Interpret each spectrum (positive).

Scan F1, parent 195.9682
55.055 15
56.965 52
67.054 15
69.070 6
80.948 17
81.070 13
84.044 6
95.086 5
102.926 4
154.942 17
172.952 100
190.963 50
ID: Reads as inorganic or metal-containing ion. Observed at 1.1 min.

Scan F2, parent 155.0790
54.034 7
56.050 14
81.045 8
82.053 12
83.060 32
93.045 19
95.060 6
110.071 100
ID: Best ion formula, uncertain: C5H12N2NaO2+. Another ion of the same compound would help confirm this. Observed at 1.1 min.

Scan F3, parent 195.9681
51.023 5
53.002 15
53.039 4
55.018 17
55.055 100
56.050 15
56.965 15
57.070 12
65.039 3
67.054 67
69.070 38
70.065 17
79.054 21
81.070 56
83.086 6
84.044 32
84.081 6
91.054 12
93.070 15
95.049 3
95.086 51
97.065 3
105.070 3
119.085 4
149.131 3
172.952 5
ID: No annotation. Observed at 1.6 min.

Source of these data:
Organism or sample type: Homo sapiens
Instrument: Q Exactive
Study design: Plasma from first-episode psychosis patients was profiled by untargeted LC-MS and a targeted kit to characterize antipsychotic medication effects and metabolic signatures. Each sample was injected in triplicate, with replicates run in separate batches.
Material: plasma
Clinical group: first episode psychosis
Dataset: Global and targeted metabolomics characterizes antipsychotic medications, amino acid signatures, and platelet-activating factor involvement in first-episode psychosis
